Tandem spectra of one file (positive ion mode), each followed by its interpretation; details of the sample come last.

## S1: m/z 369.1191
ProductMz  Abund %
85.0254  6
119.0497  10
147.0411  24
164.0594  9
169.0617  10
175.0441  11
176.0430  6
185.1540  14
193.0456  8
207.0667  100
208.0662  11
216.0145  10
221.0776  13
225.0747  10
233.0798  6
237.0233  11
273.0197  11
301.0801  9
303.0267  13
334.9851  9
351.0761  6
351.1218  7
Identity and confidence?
Ion C17H21O9+, likely [M+H]+ of C17H20O9; structure open. Eluted at 2.8 min.

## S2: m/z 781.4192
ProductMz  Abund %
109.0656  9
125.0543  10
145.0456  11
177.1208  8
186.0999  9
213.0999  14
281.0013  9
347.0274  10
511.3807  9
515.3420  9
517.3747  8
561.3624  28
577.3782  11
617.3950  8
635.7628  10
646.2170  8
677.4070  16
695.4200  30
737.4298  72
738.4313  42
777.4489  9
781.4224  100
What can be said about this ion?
Mass differences fit CO2 to 737.4298, C3H2O3 to 695.4200. No formula scored well. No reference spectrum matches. Eluted at 4.8 min.

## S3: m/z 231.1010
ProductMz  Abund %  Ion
115.0480  9
119.0543  9
131.9317  5
147.0437  7  C9H7O2+ (C5H8O lost)
156.9809  9
164.9188  7
175.0107  11
175.0394  100  C10H7O3+ (C4H8 lost)
177.9534  8
191.0235  6
202.0260  5
208.9921  5
209.9585  5
231.1017  17  precursor
What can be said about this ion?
Ion C14H15O3+, likely [M+H]+ of C14H14O3; structure open. Likely class: Coumarins and derivatives. Estimated probability 0.83. Eluted at 4.8 min.
Ranked candidates for C14H14O3 [M+H]+: Demethylsuberosin, CC(C)=CCc1cc2ccc(=O)oc2cc1O (0.09); 2,2-dimethyl-3,4-dihydropyrano[2,3-b]chromen-5-one, CC1(C)CCc2c(oc3ccccc3c2=O)O1 (0.06); 7,7-dimethyl-8,9-dihydropyrano[2,3-g]chromen-2-one, CC1(C)CCc2cc3oc(=O)ccc3cc2O1 (0.05); Norpterphyllin III, CC1(C)CCc2c(c3ccccc3oc2=O)O1 (0.04); 2,2-dimethyl-3,4-dihydropyrano[3,2-c]isochromen-6-one, CC1(C)CCc2oc(=O)c3ccccc3c2O1 (0.04); not listed (0.72)

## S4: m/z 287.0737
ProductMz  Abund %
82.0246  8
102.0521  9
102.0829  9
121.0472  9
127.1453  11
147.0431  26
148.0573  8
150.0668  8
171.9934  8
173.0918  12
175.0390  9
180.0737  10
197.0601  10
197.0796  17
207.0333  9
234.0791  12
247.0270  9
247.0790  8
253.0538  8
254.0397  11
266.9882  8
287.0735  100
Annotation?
No formula scored well. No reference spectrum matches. Eluted at 1.9 min.

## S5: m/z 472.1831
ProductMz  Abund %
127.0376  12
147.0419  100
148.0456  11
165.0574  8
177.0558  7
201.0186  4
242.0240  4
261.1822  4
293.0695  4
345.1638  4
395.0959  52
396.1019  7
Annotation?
Best ion formula, uncertain: C21H30NO11+. This ion alone may not settle the call. Much of the strong signal is not assigned to this ion. Eluted at 3.1 min.

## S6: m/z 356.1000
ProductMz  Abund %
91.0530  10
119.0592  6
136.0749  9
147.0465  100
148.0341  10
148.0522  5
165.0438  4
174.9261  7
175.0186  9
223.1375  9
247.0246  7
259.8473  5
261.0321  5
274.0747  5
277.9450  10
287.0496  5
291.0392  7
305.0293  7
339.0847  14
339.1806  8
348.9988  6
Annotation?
Best ion formula, uncertain: C15H18NO9+. This scan alone may not settle the call. Much of the strong signal is not assigned to this ion. Eluted at 2.1 min.

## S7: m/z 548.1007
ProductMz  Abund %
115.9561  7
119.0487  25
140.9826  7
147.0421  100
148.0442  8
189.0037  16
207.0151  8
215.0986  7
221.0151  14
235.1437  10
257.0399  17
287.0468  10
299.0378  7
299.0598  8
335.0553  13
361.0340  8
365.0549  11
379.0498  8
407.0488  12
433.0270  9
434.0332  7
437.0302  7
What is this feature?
Candidate ion formulas, none certain: C22H23NNaO14+ (96% of fragment height). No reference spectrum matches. Eluted at 2.9 min.

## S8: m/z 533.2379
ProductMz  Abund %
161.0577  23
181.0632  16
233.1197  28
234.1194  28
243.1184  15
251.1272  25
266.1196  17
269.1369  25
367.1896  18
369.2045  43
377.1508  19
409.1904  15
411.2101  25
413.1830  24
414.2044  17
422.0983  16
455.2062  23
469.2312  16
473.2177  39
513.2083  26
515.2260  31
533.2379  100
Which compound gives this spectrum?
Best ion formula, uncertain: C28H37O10+. This scan alone may not settle the call. Eluted at 3.6 min.

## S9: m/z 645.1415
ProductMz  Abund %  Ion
85.0266  9  C2H6NaO2+
182.9935  8
193.0540  17
241.1076  15  C12H17O5+
268.0796  12
278.0107  8
302.0430  9
317.0556  12
322.0429  11
329.0861  30
330.0942  9
338.0403  21
373.0221  16
393.0381  9
407.0984  8  C19H19O10+
455.0255  11
547.0431  9
558.1240  8
577.0733  9
578.1167  10
585.1336  9
645.1387  100  precursor
What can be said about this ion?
Best ion formula, uncertain: C28H30NaO16+. Estimated probability 0.79. Eluted at 3.0 min.

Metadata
Organism or sample type: Citrus medica
MS platform: maXis 4G
Strain: Citron
Extract: ethanol
Material: leaf
Project: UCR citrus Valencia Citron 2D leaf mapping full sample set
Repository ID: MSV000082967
